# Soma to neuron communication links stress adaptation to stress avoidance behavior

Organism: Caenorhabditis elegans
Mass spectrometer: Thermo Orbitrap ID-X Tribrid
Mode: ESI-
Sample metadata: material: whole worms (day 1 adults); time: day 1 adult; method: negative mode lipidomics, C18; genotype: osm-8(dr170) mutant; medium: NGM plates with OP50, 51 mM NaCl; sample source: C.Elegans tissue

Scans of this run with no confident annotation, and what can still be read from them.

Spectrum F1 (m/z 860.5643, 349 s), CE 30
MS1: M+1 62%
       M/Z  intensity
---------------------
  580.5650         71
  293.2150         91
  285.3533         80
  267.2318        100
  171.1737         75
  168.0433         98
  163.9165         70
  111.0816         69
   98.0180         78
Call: Tentative composition C45H83NO12P-. A better scan would help confirm this.

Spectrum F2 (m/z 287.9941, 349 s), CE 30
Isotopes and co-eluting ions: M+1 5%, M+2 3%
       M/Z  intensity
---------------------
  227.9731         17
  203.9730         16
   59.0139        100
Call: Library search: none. Candidate ion formulas, none certain: C8H8N3O5P2- (score 0.63, explains 96%); C6H11NO8PS- (score 0.27, explains 91%). The first would be C8H9N3O5P2 as [M-H]-. Assuming C8H8N3O5P2-: assigned ions: 227.9731 C6H4N3O3P2-, 203.9730 C4H4N3O3P2-, 59.0139 C2H3O2-. Neutral losses: C2H4O2 to 227.9731.

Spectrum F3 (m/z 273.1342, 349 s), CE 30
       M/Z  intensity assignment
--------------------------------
  273.1350        100 C13H21O6- precursor
  213.0770         83 C10H13O5- loss of C3H8O
  174.0260         18
  124.0241         18
   87.0088         35  C3H3O3-
   59.0139         80  C2H3O2-
Call: Tentative composition C13H21O6-. The spectrum may be mixed.

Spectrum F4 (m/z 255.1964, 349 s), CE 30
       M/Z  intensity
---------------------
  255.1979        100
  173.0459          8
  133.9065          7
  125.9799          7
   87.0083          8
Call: Tentative composition C15H27O3-. The spectrum may be mixed.

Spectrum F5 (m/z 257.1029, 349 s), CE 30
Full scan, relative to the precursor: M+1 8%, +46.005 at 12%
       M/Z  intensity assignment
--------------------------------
  257.1050        100 C12H17O6- precursor
  159.0320         55
  153.0924         66 C9H13O2-
   87.0087         95  C3H3O3-
   57.0345         64   C3H5O-
Call: Tentative composition C12H17O6-.

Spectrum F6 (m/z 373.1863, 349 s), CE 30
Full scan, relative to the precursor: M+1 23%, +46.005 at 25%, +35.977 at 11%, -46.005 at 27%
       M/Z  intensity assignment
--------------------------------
  218.9766         21
   87.0087         37  C3H3O3-
   86.0668         21
   74.9969         22
   59.0139        100  C2H3O2-
   53.0296         19
Call: Ion formula C18H29O8-; adduct and structure open. A better scan would help confirm this.

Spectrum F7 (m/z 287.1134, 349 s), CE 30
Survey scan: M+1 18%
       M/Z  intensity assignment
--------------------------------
  287.1138          9 C13H19O7- precursor
  229.0876          6
  228.9818          6
  227.9741         16
  203.9729          9
  197.0839          7
  194.8019          7
  185.9628          8
  136.9392          6
   99.0455          5  C5H7O2-
   59.0138        100  C2H3O2-
   57.0344          8   C3H5O-
   53.9326          6
Call: Tentative composition C13H19O7-. A better scan would help confirm this.

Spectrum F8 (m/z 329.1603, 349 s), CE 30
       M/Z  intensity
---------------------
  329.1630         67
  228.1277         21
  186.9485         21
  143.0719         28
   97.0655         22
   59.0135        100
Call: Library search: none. Candidate ion formulas, none certain: C16H25O7- (score 0.73, explains 50%). Assuming C16H25O7-: fragments: 143.0719 C7H11O3-, 97.0655 C6H9O-, 59.0135 C2H3O2-. The spectrum may be mixed.
